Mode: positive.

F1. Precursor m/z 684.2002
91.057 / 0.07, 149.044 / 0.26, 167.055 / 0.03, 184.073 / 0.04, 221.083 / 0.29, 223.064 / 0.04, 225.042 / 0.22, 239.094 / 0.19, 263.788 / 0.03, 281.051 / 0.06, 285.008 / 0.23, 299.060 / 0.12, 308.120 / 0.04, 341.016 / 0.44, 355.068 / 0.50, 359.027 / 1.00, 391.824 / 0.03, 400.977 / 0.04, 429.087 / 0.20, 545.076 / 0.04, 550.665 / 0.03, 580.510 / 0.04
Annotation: Reads as siloxane background ion. (p = 0.95). Observed at 0.3 min.

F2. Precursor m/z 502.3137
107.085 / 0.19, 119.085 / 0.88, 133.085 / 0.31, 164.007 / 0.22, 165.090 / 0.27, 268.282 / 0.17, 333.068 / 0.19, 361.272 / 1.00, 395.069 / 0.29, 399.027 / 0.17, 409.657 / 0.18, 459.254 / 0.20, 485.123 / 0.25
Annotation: Best ion formula, uncertain: C29H44NO6+. (p = 0.76). Observed at 0.4 min.
Assigned peaks: m/z 107.085 C8H11+; m/z 119.085 C9H11+; m/z 165.090 C10H13O2+; m/z 361.272 C23H37O3+

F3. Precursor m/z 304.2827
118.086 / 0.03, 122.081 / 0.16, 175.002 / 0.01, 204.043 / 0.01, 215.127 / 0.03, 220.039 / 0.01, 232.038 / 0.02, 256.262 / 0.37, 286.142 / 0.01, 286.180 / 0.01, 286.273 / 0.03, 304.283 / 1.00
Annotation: [M+H]+ of C17H37NO3; a weak lead is N,N-bis(2-hydroxyethyl)tridecan-1-amine oxide, CCCCCCCCCCCCC[N+]([O-])(CCO)CCO or something close to it. Likely class: Organonitrogen compounds. (p = 0.66). Observed at 0.4 min.
Structure candidates for C17H37NO3 [M+H]+, most likely first: N,N-bis(2-hydroxyethyl)tridecan-1-amine oxide, CCCCCCCCCCCCC[N+]([O-])(CCO)CCO 66%; CC(C)CCCCCCCCCC[N+]([O-])(CCO)CCO (in silico) 3%; something else 31%
Assigned peaks: m/z 118.086 C5H12NO2+; m/z 122.081 C4H12NO3+; m/z 256.262 C16H34NO+ (loss of CH4O2); m/z 286.273 C17H36NO2+ (loss of H2O); m/z 304.283 C17H38NO3+ precursor

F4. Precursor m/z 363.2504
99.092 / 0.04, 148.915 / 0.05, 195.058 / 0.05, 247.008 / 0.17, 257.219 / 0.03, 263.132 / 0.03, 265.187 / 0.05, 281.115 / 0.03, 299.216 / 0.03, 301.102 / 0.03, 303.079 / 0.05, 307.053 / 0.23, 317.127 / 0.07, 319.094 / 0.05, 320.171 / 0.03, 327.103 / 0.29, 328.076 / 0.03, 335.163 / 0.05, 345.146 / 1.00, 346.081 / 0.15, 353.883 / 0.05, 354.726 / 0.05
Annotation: Best ion formula, uncertain: C22H35O4+. A better scan would help confirm this. Some main peaks are unassigned, so the spectrum may be mixed. Observed at 0.5 min.

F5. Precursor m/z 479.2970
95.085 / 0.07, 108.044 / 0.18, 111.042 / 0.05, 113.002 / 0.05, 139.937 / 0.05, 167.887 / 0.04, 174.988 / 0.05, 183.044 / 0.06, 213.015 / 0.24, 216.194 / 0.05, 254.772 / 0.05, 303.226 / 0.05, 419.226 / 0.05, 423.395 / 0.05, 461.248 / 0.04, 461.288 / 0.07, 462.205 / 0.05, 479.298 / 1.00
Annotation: Precursor loses H2O to 461.288. Low-mass fragments fit 108.044 C6H6NO+, 95.085 C7H11+. Observed at 0.6 min.

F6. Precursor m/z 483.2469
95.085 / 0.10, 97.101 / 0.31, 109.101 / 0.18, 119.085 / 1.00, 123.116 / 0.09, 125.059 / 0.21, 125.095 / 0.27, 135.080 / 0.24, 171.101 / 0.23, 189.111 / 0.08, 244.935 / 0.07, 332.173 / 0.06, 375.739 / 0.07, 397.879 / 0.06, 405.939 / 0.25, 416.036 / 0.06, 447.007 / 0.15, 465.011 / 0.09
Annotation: Low-mass fragments fit 171.101 C9H15O3+, 135.080 C9H11O+, 125.095 C8H13O+, 125.059 C7H9O2+, 123.116 C9H15+, 119.085 C9H11+, 109.101 C8H13+, 97.101 C7H13+, 95.085 C7H11+. Ranked ion formulas (unconfirmed): C27H35N2O6+ (score 0.25, explains 70%); C25H40O7P+ (score 0.09, explains 70%). Observed at 0.7 min.

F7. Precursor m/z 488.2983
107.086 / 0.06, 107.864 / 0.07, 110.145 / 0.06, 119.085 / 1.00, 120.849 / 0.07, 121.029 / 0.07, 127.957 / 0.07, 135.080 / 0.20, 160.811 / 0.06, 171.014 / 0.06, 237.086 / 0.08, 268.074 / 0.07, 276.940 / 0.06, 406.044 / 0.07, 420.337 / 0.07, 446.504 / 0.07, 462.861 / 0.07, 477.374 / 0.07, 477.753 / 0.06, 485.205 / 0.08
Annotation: Best ion formula, uncertain: C28H42NO6+. (p = 0.71). Observed at 0.8 min.
Assigned peaks: m/z 107.086 C8H11+; m/z 119.085 C9H11+; m/z 121.029 C7H5O2+; m/z 135.080 C9H11O+

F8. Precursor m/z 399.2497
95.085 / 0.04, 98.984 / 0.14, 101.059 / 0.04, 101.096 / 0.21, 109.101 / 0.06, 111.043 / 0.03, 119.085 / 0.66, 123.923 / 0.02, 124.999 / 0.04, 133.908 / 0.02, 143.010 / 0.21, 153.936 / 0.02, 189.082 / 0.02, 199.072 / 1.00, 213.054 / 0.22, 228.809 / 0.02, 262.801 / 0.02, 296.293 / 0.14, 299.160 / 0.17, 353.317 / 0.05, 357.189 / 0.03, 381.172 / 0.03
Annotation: [M+H]+ of C18H39O7P; best candidate, uncertain: Tri(butoxyethyl)phosphate, CCCCOCCOP(=O)(OCCOCCCC)OCCOCCCC. Likely class: Organic phosphoric acids and derivatives. (p = 0.62). Observed at 0.8 min.
Structure candidates for C18H39O7P [M+H]+, most likely first: Tri(butoxyethyl)phosphate, CCCCOCCOP(=O)(OCCOCCCC)OCCOCCCC 62%; tris[1-(2-methylpropoxy)ethyl] phosphate, CC(C)COC(C)OP(=O)(OC(C)OCC(C)C)OC(C)OCC(C)C 5%; tris[2-(2-methylpropoxy)ethyl] phosphate, CC(C)COCCOP(=O)(OCCOCC(C)C)OCCOCC(C)C 3%; something else 30%
Assigned peaks: m/z 98.984 H4O4P+; m/z 101.059 C5H9O2+; m/z 101.096 C6H13O+; m/z 109.101 C8H13+; m/z 119.085 C9H11+; m/z 124.999 C2H6O4P+; m/z 143.010 C2H8O5P+; m/z 199.072 C6H16O5P+; m/z 299.160 C12H28O6P+

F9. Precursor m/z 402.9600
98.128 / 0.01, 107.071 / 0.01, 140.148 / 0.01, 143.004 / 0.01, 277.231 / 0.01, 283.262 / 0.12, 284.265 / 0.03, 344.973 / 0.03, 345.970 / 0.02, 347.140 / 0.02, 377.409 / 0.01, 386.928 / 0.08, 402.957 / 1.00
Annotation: Reads as inorganic or metal-containing ion. A better scan would help confirm this. (p = 0.78). Observed at 1.0 min.

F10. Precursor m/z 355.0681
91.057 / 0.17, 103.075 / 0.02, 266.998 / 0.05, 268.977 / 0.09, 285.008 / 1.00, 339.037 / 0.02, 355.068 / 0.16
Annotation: Reads as siloxane background ion. (p = 0.95). Observed at 1.1 min.

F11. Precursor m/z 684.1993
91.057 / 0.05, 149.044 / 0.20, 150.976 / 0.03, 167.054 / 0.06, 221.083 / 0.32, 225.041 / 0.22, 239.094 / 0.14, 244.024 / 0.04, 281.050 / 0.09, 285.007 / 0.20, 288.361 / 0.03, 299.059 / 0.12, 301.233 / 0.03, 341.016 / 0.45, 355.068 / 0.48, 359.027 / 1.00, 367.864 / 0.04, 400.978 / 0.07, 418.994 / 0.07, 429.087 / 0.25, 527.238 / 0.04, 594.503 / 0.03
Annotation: Reads as siloxane background ion. (p = 0.95). Observed at 1.3 min.

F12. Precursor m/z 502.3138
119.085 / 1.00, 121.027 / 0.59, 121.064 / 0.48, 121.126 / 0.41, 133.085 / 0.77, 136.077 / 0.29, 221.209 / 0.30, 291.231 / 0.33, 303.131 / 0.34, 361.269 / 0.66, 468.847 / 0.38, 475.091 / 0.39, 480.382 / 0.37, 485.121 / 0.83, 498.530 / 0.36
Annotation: Best ion formula, uncertain: C29H44NO6+. Observed at 1.4 min.

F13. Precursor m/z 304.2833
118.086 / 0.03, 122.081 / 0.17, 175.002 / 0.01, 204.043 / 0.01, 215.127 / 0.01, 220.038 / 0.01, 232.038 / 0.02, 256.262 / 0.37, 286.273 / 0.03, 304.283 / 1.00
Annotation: [M+H]+ of C17H37NO3; a weak lead is N,N-bis(2-hydroxyethyl)tridecan-1-amine oxide, CCCCCCCCCCCCC[N+]([O-])(CCO)CCO or something close to it. Likely class: Organonitrogen compounds. (p = 0.52). Observed at 1.5 min.
Structure candidates for C17H37NO3 [M+H]+, most likely first: N,N-bis(2-hydroxyethyl)tridecan-1-amine oxide, CCCCCCCCCCCCC[N+]([O-])(CCO)CCO 39%; something else 61%
Assigned peaks: m/z 118.086 C5H12NO2+; m/z 122.081 C4H12NO3+; m/z 256.262 C16H34NO+ (loss of CH4O2); m/z 286.273 C17H36NO2+ (loss of H2O); m/z 304.283 C17H38NO3+ precursor

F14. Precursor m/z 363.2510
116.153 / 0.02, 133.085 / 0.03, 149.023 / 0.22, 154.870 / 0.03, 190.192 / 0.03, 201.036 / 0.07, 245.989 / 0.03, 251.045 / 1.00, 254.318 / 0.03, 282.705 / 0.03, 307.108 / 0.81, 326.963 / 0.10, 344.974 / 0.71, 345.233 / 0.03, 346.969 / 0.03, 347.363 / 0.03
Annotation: Best ion formula, uncertain: C22H35O4+. Some main peaks are unassigned, so the spectrum may be mixed. Observed at 1.5 min.

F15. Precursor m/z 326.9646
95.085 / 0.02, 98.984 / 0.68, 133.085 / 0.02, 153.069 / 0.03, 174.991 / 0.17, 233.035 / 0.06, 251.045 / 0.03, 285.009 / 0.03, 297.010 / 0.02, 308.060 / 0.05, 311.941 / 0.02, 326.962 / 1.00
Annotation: Ranked ion formulas (unconfirmed): C8H9O10P2+ (score 0.08, explains 43%). Observed at 1.5 min.

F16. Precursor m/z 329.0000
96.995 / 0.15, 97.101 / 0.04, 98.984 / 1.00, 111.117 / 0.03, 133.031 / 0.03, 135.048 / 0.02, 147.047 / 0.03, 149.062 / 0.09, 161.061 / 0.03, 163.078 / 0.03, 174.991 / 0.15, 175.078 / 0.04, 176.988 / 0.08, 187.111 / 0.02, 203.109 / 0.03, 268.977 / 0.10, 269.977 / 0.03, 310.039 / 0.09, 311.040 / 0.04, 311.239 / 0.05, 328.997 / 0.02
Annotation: [M+K]+ of C10H14N2O4S2; a weak lead is sultiame, NS(=O)(=O)c1ccc(N2CCCCS2(=O)=O)cc1 or something close to it. (p = 0.50). Observed at 1.6 min.
Structure candidates for C10H14N2O4S2 [M+K]+, most likely first: sultiame, NS(=O)(=O)c1ccc(N2CCCCS2(=O)=O)cc1 43%; something else 57%
Assigned peaks: m/z 96.995 CH5O3S+; m/z 97.101 C7H13+; m/z 98.984 C2H4KO2+; m/z 149.062 C6H13O2S+; m/z 176.988 C6H6KN2S+; m/z 328.997 C10H14KN2O4S2+ precursor

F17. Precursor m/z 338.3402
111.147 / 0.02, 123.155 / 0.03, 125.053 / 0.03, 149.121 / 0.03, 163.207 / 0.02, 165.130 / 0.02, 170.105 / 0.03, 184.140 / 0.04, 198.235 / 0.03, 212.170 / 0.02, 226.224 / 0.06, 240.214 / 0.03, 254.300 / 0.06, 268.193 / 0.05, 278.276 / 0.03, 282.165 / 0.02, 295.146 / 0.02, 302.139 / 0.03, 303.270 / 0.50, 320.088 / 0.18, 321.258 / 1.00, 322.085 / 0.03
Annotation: Ion formula C22H44NO+; adduct and structure open. A better scan would help confirm this. Some main peaks are unassigned, so the spectrum may be mixed. Observed at 1.7 min.

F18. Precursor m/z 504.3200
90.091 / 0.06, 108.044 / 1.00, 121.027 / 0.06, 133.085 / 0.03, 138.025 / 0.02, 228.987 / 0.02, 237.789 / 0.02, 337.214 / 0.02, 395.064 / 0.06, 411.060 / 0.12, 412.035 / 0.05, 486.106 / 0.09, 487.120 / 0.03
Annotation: Low-mass fragments fit 108.044 C6H6NO+, 90.091 C4H12NO+. Ranked ion formulas (unconfirmed): C29H47NO4P+ (score 0.10, explains 51%). Observed at 1.7 min.

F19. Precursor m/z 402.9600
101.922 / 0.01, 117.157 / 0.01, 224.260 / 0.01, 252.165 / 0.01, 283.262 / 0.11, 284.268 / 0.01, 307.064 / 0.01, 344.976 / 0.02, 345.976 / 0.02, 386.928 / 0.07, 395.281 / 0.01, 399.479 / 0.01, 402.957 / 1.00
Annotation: Reads as inorganic or metal-containing ion. A better scan would help confirm this. (p = 0.78). Observed at 1.9 min.

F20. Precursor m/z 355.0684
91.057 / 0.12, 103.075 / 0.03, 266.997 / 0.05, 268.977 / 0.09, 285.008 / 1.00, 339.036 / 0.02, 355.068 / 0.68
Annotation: Reads as siloxane background ion. (p = 0.95). Observed at 2.1 min.

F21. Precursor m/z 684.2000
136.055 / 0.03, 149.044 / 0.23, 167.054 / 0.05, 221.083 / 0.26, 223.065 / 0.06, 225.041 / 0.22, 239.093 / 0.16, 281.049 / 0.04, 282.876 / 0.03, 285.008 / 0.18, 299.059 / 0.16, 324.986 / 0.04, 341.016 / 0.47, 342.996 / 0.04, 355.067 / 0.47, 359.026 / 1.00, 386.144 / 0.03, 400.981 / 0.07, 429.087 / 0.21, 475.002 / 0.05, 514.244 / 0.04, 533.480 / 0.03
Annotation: Reads as siloxane background ion. (p = 0.95). Observed at 2.4 min.

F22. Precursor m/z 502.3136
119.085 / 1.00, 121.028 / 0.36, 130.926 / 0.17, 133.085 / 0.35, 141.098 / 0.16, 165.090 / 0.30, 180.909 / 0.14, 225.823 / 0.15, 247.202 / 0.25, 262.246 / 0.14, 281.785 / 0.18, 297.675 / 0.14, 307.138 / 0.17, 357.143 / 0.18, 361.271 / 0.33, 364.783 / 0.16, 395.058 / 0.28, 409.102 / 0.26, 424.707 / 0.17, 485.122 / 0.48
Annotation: Best ion formula, uncertain: C29H44NO6+. Observed at 2.4 min.

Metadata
Organism: Homo sapiens
Acquired on: LTQ Orbitrap Velos
Preparation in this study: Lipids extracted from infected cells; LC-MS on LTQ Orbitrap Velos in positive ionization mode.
Treatment: mock infection
Time: 72 h post-infection
Strain: 2B4
Material: cells
Dose: MOI 5
Method: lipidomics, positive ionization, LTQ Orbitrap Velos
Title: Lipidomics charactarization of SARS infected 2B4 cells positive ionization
Keywords: proteomics
Repository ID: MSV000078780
